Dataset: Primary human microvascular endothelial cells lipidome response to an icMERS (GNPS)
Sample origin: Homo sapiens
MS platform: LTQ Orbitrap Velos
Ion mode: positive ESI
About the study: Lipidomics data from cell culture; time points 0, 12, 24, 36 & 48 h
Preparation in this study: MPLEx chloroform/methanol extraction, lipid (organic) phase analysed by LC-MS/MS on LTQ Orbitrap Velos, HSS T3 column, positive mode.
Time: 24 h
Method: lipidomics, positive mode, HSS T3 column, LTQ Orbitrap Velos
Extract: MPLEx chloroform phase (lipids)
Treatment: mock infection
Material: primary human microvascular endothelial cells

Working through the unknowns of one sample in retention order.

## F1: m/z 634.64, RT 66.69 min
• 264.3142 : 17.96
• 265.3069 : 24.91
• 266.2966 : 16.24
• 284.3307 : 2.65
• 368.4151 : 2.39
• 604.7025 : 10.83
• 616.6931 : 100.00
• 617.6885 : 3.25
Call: Reads as inorganic or metal-containing ion. A better scan would help confirm this.

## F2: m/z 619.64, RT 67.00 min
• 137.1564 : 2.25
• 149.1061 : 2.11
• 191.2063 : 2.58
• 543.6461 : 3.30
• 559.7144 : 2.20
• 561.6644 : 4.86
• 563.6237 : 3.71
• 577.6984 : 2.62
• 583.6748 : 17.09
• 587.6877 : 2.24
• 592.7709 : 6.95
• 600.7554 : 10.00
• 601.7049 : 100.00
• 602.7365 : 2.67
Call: Reads as inorganic or metal-containing ion.

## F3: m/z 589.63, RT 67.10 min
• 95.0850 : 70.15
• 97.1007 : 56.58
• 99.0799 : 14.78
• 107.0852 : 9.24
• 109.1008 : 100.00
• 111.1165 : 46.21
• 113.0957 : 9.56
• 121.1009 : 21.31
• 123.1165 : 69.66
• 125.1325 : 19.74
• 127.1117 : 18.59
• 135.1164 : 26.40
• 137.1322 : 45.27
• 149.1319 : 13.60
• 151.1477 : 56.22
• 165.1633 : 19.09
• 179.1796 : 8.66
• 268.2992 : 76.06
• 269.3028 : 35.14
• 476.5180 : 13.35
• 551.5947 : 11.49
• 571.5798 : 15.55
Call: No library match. Formula: undetermined. Small ions: 165.1633 C12H21+, 151.1477 C11H19+, 149.1319 C11H17+, 137.1322 C10H17+, 135.1164 C10H15+, 127.1117 C8H15O+, 125.1325 C9H17+, 123.1165 C9H15+, 121.1009 C9H13+, 111.1165 C8H15+, 109.1008 C8H13+, 107.0852 C8H11+, 97.1007 C7H13+, 95.0850 C7H11+.

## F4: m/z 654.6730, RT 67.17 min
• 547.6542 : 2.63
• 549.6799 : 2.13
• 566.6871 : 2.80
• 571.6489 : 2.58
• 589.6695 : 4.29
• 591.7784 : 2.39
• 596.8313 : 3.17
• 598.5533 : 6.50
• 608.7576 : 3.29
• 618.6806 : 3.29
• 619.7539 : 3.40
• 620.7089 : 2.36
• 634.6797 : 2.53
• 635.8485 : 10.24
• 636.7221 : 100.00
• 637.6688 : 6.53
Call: Reads as inorganic or metal-containing ion.

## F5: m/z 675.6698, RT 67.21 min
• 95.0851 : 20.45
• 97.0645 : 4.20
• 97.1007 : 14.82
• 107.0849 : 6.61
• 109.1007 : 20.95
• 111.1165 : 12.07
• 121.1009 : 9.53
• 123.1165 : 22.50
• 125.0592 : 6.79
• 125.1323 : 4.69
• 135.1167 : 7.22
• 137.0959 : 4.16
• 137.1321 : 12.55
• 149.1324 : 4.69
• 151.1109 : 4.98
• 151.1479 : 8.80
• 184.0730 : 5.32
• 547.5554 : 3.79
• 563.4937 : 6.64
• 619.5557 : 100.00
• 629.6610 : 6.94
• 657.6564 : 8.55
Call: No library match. Formula: undetermined. Small ions: 151.1479 C11H19+, 137.1321 C10H17+, 135.1167 C10H15+, 123.1165 C9H15+, 121.1009 C9H13+, 111.1165 C8H15+, 109.1007 C8H13+, 107.0849 C8H11+, 97.1007 C7H13+, 95.0851 C7H11+.

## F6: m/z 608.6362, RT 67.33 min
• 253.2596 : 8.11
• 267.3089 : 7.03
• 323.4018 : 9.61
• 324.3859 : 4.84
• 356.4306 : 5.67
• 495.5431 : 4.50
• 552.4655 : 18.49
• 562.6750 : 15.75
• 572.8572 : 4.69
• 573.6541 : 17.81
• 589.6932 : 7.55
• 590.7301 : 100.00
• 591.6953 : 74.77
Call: Reads as inorganic or metal-containing ion.

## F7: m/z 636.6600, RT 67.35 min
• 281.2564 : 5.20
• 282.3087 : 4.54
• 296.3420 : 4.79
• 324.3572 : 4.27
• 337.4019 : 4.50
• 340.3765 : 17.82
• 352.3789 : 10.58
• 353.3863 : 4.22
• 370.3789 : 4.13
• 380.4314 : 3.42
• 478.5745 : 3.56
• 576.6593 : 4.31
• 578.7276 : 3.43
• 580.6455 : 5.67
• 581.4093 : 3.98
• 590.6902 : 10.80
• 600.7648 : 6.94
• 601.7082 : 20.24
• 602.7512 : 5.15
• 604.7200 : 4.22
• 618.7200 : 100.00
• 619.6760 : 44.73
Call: Reads as inorganic or metal-containing ion.

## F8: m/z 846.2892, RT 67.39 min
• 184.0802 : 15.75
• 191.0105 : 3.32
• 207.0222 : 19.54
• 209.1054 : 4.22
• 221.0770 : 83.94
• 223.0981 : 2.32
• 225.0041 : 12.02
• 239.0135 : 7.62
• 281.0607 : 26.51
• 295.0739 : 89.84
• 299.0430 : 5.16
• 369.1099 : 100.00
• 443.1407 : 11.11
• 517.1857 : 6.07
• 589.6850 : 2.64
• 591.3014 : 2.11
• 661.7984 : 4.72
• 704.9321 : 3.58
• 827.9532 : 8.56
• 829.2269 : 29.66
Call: Reads as siloxane background ion. A better scan would help confirm this.
